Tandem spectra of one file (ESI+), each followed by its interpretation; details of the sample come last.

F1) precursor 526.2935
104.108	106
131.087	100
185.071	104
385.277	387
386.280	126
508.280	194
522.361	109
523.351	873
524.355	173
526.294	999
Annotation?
Composition C27H45NO7P+; not identified further. A better scan would help confirm this. RT 231 s.

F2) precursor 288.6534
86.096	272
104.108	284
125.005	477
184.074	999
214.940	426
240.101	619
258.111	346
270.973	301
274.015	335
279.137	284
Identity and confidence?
No confident match or formula. RT 231 s.

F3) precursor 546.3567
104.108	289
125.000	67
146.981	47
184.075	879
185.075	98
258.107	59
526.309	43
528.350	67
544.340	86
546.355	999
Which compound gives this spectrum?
Tentatively the lipid LPC 20:3 (C28H52NO7P, [M+H]+). A better scan would help confirm this. (p = 0.68). RT 251 s.
Annotated peaks: 546.355: C28H53NO7P+ precursor; 184.075: C12H10NO+; 125.000: C2H6O4P+

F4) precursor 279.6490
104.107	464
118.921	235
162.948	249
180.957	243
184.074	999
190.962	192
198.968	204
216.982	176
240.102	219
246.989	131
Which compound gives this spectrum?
Not annotated. RT 232 s.

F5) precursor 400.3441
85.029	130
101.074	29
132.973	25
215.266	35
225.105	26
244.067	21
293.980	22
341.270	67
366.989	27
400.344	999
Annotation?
Tentative composition C23H46NO4+. RT 274 s.

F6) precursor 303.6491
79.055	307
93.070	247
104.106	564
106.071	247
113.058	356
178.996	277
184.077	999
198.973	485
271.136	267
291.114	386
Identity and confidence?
No confident match or formula. RT 235 s.

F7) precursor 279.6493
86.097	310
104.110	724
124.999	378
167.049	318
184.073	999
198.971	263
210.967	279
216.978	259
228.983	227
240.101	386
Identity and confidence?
No confident match or formula. RT 233 s.

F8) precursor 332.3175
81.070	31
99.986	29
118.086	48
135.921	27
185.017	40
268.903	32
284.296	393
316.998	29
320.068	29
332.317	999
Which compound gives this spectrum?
Tentative composition C19H42NO3+. A better scan would help confirm this. (p = 0.81). RT 225 s.
Annotated peaks: 332.317: C19H42NO3+ precursor; 284.296: C18H38NO+ loss of CH4O2; 118.086: C5H12NO2+; 81.070: C6H9+

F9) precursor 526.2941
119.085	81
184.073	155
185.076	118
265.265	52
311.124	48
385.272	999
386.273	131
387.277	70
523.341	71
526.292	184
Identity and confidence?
Composition C27H45NO7P+; not identified further. RT 224 s.

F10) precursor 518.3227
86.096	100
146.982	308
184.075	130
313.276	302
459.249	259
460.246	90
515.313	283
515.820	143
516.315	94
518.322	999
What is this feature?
Likely the lipid LPC 16:0 (C24H50NO7P, [M+Na]+). (p = 0.83). RT 239 s.
Annotated peaks: 460.246: C20H40NNaO7P+ loss of C4H10; 459.249: C21H41NaO7P+ loss of C3H9N; 313.276: C19H37O3+; 146.982: C2H5NaO4P+; 86.096: C5H12N+

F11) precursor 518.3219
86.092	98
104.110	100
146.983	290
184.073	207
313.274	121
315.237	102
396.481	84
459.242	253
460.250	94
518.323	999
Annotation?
Likely the lipid LPC 16:0 (C24H50NO7P, [M+Na]+). RT 241 s.

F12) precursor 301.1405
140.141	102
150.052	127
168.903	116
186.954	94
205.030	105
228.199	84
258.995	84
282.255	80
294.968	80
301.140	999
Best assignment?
Composition C16H22NaO4+; not identified further. Another ion of the same compound would help confirm this. RT 284 s.

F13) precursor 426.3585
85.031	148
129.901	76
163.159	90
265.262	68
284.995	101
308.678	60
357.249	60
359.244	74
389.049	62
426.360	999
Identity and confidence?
Tentative composition C25H48NO4+. A better scan would help confirm this. RT 290 s.

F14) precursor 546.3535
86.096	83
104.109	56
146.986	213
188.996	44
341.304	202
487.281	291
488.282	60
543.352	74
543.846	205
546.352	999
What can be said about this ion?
Tentative composition C26H54NNaO7P+. RT 294 s.

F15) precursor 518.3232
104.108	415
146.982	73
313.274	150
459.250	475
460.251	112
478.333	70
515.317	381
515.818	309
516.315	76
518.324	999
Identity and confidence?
Likely the lipid LPC 16:0 (C24H50NO7P, [M+Na]+). (p = 0.88). RT 246 s.
Annotated peaks: 518.324: C24H50NNaO7P+ precursor; 478.333: C24H49NO6P+ loss of HNaO; 459.250: C21H41NaO7P+ loss of C3H9N; 313.274: C19H37O3+; 146.982: C2H5NaO4P+; 104.108: C5H14NO+

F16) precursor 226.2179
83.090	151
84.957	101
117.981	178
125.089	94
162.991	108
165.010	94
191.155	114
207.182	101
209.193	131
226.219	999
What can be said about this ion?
Unknown. RT 245 s.

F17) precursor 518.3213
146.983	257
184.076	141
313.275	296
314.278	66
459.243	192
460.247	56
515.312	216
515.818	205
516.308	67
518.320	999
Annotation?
Likely the lipid LPC 16:0 (C24H50NO7P, [M+Na]+). RT 240 s.

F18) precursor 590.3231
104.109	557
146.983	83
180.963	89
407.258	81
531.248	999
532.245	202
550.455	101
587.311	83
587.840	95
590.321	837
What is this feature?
Likely the lipid LPC 22:6 (C30H50NO7P, [M+Na]+). (p = 0.75). RT 234 s.
Annotated peaks: 590.321: C30H50NNaO7P+ precursor; 532.245: C26H40NNaO7P+ loss of C4H10; 531.248: C27H41NaO7P+ loss of C3H9N; 146.983: C4H4O4P+

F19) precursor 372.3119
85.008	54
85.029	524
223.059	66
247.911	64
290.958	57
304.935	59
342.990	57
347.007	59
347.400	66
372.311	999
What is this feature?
Composition C21H42NO4+; not identified further. RT 222 s.

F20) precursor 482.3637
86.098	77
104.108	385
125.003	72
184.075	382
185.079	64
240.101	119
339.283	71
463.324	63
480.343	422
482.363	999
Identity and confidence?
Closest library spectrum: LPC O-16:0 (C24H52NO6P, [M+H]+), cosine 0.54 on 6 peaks; too weak to name it. Formula candidates: C24H53NO6P+ (50% of fragment height). RT 263 s.

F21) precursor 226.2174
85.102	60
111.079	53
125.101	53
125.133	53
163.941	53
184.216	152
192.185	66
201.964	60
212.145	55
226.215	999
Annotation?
Tentative composition C14H28NO+. A better scan would help confirm this. RT 248 s.

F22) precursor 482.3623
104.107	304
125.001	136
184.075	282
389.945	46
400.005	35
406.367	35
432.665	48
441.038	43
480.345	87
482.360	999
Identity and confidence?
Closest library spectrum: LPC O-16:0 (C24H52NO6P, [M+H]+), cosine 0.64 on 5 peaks; too weak to name it. Formula candidates: C24H53NO6P+ (45% of fragment height). RT 262 s.

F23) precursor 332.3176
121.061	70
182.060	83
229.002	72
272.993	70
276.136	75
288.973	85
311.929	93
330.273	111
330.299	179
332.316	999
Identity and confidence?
Tentative composition C19H42NO3+. A better scan would help confirm this. RT 221 s.

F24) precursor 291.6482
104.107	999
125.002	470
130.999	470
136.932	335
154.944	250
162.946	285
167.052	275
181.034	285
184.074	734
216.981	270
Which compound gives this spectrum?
Unassigned. RT 234 s.

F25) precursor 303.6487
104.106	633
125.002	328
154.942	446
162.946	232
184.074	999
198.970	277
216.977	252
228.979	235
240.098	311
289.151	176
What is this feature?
Unassigned. RT 232 s.

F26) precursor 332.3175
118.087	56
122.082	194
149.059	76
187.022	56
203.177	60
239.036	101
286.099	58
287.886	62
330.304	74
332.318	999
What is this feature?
Tentative composition C19H42NO3+. A better scan would help confirm this. RT 218 s.

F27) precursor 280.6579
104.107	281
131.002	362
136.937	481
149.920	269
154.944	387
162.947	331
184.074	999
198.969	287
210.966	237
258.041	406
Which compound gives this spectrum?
Not annotated. RT 262 s.

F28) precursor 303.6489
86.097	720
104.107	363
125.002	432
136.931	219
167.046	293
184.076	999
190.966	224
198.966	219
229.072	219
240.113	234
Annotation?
Unknown. RT 234 s.

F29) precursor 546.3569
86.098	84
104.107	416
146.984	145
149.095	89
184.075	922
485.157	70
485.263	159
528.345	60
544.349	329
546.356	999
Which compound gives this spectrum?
Tentatively the lipid LPC 20:3 (C28H52NO7P, [M+H]+). A better scan would help confirm this. (p = 0.68). RT 252 s.
Annotated peaks: 546.356: C28H53NO7P+ precursor; 528.345: C28H51NO6P+ loss of H2O; 146.984: C4H4O4P+; 104.107: C5H14NO+

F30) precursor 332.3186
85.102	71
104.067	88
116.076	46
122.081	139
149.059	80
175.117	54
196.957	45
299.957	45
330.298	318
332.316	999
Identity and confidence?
Tentative composition C19H42NO3+. A better scan would help confirm this. RT 219 s.

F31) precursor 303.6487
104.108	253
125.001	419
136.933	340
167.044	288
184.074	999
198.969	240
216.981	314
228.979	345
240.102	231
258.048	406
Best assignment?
Unknown. RT 233 s.

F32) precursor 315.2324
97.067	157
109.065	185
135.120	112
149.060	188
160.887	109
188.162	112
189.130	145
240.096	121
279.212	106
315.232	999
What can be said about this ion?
Composition C21H31O2+; not identified further. RT 224 s.

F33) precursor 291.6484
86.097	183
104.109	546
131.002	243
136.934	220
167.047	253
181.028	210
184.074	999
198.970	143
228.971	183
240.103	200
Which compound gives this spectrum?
No annotation. RT 233 s.

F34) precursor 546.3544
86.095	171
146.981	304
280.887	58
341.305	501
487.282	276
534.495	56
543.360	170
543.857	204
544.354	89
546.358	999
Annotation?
Tentatively the lipid PC 20:1 (C28H54NO8P, [M+H-H2O]+). RT 293 s.

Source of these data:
Organism or sample type: Mus musculus
Mass spectrometer: Bruker impact HD (Q-TOF)
Preparation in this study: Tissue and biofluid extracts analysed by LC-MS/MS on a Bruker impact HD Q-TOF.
Material: serum
Treatment: poly(I:C) (maternal immune stimulation)
Time: embryonic day 17.5
Title: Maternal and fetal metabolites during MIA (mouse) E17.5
Keywords: Microbiome, pregnancy, fetomaternal
